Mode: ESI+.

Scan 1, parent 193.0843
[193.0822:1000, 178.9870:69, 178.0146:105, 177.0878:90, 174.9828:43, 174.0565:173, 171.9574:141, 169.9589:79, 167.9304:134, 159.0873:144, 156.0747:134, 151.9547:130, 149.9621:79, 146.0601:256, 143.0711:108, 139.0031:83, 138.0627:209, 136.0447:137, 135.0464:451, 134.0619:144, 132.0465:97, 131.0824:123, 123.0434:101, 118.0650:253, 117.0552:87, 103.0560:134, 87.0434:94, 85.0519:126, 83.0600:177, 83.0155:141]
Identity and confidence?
Likely inorganic or metal-containing ion. A better scan would help confirm this. Retention time: 3.7 min.

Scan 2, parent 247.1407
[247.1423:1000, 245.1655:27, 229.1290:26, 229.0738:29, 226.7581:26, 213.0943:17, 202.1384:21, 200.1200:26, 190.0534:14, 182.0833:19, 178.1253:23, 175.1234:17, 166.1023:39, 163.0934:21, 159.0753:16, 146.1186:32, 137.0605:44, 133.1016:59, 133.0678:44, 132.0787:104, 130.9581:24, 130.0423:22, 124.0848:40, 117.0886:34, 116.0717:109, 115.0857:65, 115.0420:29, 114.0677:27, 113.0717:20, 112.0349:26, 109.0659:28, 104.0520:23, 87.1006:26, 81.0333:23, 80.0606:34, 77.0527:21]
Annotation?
Small ions: 146.1186 C7H16NO2+, 133.1016 C10H13+, 116.0717 C5H10NO2+, 113.0717 C5H9N2O+. Retention time: 3.7 min.

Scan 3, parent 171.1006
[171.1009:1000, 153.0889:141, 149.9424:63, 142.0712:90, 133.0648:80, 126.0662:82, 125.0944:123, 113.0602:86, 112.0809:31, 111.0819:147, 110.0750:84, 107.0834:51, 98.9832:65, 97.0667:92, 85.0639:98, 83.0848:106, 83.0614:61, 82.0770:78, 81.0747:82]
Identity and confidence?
Small ions: 126.0662 C5H8N3O+. Retention time: 3.7 min.

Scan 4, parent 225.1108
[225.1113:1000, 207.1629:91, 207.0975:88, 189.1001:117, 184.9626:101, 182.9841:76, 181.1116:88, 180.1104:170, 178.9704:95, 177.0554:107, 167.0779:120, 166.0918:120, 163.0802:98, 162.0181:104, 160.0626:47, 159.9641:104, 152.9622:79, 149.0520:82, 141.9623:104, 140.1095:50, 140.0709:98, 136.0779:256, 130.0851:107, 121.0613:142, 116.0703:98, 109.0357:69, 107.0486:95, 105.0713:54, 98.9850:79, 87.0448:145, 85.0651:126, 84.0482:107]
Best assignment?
Small ions: 87.0448 C4H7O2+. Retention time: 3.7 min.

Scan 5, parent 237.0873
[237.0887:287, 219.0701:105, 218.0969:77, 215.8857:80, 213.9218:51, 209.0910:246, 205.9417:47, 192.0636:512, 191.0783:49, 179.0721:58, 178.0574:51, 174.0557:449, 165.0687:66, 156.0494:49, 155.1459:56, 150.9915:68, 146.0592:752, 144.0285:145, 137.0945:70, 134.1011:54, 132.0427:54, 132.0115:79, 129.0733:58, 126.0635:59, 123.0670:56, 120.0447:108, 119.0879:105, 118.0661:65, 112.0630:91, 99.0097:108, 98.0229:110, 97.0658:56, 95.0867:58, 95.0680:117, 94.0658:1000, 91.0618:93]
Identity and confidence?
[M+H]+ of C11H12N2O4; best candidate, uncertain: Formylkynurenine, NC(CC(=O)c1ccccc1NC=O)C(=O)O. Retention time: 3.7 min.

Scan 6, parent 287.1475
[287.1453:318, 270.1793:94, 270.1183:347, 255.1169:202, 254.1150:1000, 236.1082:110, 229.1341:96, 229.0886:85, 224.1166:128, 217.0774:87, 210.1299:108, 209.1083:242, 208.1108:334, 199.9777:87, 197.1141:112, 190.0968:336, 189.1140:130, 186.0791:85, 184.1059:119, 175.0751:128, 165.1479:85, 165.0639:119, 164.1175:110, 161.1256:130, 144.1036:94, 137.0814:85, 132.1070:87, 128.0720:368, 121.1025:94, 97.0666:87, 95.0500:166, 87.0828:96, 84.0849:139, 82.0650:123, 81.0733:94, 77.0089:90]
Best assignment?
Small ions: 128.0720 C6H10NO2+, 121.1025 C9H13+, 95.0500 C6H7O+, 82.0650 C5H8N+. Retention time: 3.7 min.

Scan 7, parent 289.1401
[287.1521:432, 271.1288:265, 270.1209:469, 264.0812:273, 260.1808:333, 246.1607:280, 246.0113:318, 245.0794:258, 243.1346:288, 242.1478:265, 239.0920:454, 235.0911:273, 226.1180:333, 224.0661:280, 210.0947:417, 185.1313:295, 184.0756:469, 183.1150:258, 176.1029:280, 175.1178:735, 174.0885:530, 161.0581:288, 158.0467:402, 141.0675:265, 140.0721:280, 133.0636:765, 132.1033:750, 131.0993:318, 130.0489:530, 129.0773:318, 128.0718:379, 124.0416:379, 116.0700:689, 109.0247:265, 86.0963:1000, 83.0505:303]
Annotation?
Small ions: 140.0721 C7H10NO2+, 132.1033 C6H14NO2+, 128.0718 C6H10NO2+, 86.0963 C5H12N+. Retention time: 3.7 min.

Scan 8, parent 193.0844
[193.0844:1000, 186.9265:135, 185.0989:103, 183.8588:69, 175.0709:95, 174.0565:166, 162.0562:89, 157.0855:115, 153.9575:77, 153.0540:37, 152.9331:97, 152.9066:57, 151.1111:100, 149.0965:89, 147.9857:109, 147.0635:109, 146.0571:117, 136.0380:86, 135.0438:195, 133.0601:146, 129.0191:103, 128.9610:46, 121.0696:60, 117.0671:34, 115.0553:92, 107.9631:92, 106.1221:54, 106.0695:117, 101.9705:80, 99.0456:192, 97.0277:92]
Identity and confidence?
Mass differences fit CO2 to 149.0965. Retention time: 3.7 min.

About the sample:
Sample origin: Mus musculus
Acquired on: maXis 4G
Preparation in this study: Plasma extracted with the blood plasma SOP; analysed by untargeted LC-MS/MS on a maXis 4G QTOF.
Group: germ-free mouse
Dataset: Nobel twin study blood plasma
MassIVE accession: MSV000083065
